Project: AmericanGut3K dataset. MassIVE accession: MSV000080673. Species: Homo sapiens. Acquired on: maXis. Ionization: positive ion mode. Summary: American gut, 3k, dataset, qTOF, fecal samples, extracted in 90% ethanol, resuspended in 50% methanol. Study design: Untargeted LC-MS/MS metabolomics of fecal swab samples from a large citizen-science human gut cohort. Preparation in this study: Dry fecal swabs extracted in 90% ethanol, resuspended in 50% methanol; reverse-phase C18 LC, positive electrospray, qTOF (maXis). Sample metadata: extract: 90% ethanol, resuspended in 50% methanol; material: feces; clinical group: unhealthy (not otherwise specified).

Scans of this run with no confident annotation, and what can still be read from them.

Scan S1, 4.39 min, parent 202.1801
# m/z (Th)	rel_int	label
84.0775	31
153.9538	43
159.9695	39
174.1855	560	C10H24NO+ (CO lost)
184.1674	250
202.1789	1000	precursor
Interpretation: C11H24NO2+; most likely C11H23NO2 as [M+H]+. No structure assigned. A better scan would help confirm this.

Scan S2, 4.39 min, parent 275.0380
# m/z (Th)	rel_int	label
124.0092	45
129.0717	209
139.1107	55
158.9766	1000	C7H5Cl2+
159.9729	148
160.9736	444
172.9941	61
215.1852	51
225.0435	49
275.0400	256	precursor
Interpretation: Tentative composition C16H13Cl2+. A better scan would help confirm this.

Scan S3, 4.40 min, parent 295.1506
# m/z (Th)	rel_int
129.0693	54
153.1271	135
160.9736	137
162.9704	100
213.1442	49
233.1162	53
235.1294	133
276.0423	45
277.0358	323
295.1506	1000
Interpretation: Tentative composition C14H24NaO5+. A better scan would help confirm this.

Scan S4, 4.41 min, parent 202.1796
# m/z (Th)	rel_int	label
78.9273	19
97.9896	18
103.0759	20	C5H11O2+ (C6H13N lost)
174.1839	211	C10H24NO+ (CO lost)
175.1904	32
184.1131	19
184.1694	123	C11H22NO+ (H2O lost)
197.9840	38
200.2439	15
202.1786	1000	precursor
Interpretation: C11H24NO2+; most likely C11H23NO2 as [M+H]+. No structure assigned. A better scan would help confirm this.

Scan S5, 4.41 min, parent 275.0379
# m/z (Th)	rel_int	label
122.9963	77
129.0672	145
158.9752	1000	C7H5Cl2+
159.9824	154
160.9736	446
174.0791	111
220.8830	80
240.0709	75
273.1655	89
275.0380	552	precursor
Interpretation: Tentative composition C16H13Cl2+. A better scan would help confirm this.

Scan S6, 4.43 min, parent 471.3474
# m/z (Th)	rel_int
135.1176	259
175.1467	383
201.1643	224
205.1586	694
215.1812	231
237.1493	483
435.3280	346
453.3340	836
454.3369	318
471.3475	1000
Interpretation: The ion is C30H47O4+.

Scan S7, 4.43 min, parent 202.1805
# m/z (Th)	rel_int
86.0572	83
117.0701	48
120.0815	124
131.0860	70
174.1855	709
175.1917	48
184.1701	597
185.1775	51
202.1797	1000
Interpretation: The ion is C11H24NO2+. A better scan would help confirm this.

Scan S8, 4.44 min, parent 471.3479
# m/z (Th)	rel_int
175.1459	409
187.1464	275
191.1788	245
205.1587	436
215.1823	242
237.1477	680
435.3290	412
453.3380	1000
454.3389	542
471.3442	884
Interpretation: The ion is C30H47O4+.

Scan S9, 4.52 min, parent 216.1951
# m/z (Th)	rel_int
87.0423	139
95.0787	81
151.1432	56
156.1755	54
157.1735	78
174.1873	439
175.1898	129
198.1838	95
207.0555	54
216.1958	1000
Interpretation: The ion is C12H26NO2+. A better scan would help confirm this.

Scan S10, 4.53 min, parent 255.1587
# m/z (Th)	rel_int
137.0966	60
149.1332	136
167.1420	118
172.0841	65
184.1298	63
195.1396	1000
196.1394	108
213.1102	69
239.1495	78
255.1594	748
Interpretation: Tentative composition C14H23O4+.

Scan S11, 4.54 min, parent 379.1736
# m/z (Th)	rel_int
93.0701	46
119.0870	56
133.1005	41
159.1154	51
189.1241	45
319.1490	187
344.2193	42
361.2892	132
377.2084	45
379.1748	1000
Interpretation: Small ions: 133.1005 C10H13+, 93.0701 C7H9+.

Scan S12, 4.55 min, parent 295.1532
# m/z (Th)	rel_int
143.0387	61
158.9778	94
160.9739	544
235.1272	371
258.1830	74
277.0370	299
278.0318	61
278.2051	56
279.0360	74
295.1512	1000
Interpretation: Tentative composition C16H23O5+. A better scan would help confirm this. Some main peaks are unassigned, so the spectrum may be mixed.

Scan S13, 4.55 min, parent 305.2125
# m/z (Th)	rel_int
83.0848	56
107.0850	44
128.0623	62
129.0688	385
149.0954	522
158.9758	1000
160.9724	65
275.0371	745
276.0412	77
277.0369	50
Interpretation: Small ions: 83.0848 C6H11+.

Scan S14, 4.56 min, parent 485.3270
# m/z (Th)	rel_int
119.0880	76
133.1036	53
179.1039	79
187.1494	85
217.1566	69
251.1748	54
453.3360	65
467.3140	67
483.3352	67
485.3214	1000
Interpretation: Tentative composition C30H45O5+. A better scan would help confirm this.

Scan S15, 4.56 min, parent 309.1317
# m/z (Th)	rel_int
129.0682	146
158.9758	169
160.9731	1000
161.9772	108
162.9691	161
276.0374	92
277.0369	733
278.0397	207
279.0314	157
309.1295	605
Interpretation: Tentative composition C14H22NaO6+. A better scan would help confirm this. Some main peaks are unassigned, so the spectrum may be mixed.

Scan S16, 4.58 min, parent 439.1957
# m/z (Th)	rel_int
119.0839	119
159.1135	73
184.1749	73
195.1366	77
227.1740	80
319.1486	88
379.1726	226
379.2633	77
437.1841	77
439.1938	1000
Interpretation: Tentative composition C20H32NaO9+. A better scan would help confirm this.

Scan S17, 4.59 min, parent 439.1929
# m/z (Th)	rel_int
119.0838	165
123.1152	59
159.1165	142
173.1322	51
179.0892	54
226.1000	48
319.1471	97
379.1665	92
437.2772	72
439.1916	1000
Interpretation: Tentative composition C20H32NaO9+. A better scan would help confirm this.

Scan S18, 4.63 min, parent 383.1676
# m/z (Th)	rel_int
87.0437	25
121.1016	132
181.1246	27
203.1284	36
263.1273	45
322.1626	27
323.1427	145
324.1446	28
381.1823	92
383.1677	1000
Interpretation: Tentative composition C17H28NaO8+. A better scan would help confirm this.

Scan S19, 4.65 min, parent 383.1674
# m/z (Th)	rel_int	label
87.0437	40	C4H7O2+
121.1003	83	C9H13+
177.0554	33
261.1424	20
263.1274	30	C15H19O4+
321.1700	30
323.1483	101	C17H23O6+ (H5NaO2 lost)
324.1466	27
381.1878	124
383.1680	1000	precursor
Interpretation: Tentative composition C17H28NaO8+. A better scan would help confirm this.

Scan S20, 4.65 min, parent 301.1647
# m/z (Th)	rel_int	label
79.0544	173	C6H7+
93.0687	155	C7H9+
107.0854	58	C8H11+
120.9781	54
121.1003	1000	C9H13+
178.1347	63
185.1313	63	C14H17+
235.0807	65
241.1889	61
271.1532	58	C14H23O5+ (CH2O lost)
Interpretation: Tentative composition C15H25O6+.

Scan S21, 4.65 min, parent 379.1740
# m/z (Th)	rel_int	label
79.0543	101	C6H7+
93.0697	108	C7H9+
121.1013	1000	C9H13+
237.1432	165
241.1422	177	C13H21O4+
242.1482	91
301.1636	294
319.1488	262
321.1703	93
379.1711	492	precursor
Interpretation: Tentative composition C20H27O7+.

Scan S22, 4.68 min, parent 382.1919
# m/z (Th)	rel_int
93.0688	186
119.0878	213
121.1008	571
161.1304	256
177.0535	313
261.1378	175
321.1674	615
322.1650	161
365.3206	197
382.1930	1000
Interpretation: Tentative composition C18H30NaO7+. The selected precursor is its M+1 isotope peak.

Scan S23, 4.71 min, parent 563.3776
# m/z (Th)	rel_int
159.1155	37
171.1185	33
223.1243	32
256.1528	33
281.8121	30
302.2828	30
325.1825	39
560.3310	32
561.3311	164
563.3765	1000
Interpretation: The ion is C27H56NaO10+. Another ion of the same compound would help confirm this.

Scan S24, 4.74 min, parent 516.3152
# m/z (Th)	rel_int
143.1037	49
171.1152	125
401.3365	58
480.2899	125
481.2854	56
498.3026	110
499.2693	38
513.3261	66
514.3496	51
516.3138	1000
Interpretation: Neutral losses: H2O to 498.3026.

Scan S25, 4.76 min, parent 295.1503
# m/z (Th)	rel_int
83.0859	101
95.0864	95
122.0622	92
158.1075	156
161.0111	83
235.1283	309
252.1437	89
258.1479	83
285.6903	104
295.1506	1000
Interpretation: Tentative composition C14H24NaO5+. A better scan would help confirm this.

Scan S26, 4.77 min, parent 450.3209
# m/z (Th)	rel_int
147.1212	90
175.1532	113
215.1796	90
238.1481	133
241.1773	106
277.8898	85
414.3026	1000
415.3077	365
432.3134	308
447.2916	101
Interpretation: The ion is C26H44NO5+.

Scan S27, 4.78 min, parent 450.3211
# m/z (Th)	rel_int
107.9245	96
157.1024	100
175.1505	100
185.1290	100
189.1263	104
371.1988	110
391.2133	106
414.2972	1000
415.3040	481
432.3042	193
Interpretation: [M+H]+ of C26H43NO5; best candidate, uncertain: glycodeoxycholic acid, CC(CCC(=O)NCC(=O)O)C1CCC2C3CCC4CC(O)CCC4(C)C3CC(O)C12C.

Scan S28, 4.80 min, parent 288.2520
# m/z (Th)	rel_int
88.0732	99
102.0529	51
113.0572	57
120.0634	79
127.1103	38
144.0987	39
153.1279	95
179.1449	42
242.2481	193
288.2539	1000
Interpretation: The ion is C16H34NO3+. A better scan would help confirm this.

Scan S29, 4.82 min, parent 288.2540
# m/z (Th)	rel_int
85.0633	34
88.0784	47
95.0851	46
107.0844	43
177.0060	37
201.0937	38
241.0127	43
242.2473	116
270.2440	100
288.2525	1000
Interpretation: The ion is C16H34NO3+. A better scan would help confirm this.

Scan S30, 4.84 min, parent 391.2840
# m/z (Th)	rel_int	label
151.1137	160
215.1791	158	C16H23+
327.2682	619	C23H35O+ (CH2O2 + H2O lost)
328.2718	190
337.2512	175	C24H33O+ (3 H2O lost)
355.2616	701	C24H35O2+ (2 H2O lost)
356.2673	103
373.2727	1000	C24H37O3+ (H2O lost)
374.2803	277	C24H38O3+•
391.2883	194
Interpretation: [M+H]+ of C24H38O4; a weak lead is 12-Ketolithocholic acid, CC(CCC(=O)O)C1CCC2C3CCC4CC(O)CCC4(C)C3CC(=O)C12C or something close to it.
Structure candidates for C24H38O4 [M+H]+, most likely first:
- 12-Ketolithocholic acid, CC(CCC(=O)O)C1CCC2C3CCC4CC(O)CCC4(C)C3CC(=O)C12C: 0.11
- 3beta-Hydroxy-11-oxo-5beta-cholan-24-oic Acid, CC(CCC(=O)O)C1CCC2C3CCC4CC(O)CCC4(C)C3C(=O)CC12C: 0.08
- CC(CCC(=O)O)C1CCC2C3CCC4CCCCC4(C)C3C(=O)C(O)C12C: 0.04
- 3a,7k-chenodeoxy-cholic-acid, CC(CCC(=O)O)C1CCC2C3C(=O)CC4CC(O)CCC4(C)C3CCC12C: 0.04
- not listed: 0.73

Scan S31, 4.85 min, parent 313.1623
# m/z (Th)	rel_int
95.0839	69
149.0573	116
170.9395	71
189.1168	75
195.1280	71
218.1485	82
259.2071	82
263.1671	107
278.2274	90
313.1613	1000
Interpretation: Tentative composition C14H26NaO6+. A better scan would help confirm this.

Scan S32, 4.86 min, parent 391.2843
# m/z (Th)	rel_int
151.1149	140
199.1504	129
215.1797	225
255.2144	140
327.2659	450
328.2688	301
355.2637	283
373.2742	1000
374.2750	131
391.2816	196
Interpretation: C24H39O4+; most likely C24H38O4 as [M+H]+. No structure assigned.

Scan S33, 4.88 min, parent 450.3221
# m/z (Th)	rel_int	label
147.1185	128
148.1168	146
177.1275	125	C12H17O+
231.1741	109	C16H23O+
321.2552	185	C24H33+
339.2680	245	C24H35O+
414.2998	1000	C26H40NO3+ (2 H2O lost)
415.3009	420
432.3129	209
450.3163	102	precursor
Interpretation: C26H44NO5+; most likely C26H43NO5 as [M+H]+. No structure assigned. Class: Steroids and steroid derivatives.
Structure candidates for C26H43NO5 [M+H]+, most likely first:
- glycodeoxycholic acid, CC(CCC(=O)NCC(=O)O)C1CCC2C3CCC4CC(O)CCC4(C)C3CC(O)C12C: 0.30
- Glycohyodeoxycholic acid, CC(CCC(=O)NCC(=O)O)C1CCC2C3CC(O)C4CC(O)CCC4(C)C3CCC12C: 0.08
- not listed: 0.62

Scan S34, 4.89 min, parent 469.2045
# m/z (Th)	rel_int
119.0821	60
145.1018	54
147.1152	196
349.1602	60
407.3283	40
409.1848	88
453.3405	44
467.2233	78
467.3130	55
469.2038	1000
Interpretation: Tentative composition C21H34NaO10+. A better scan would help confirm this.
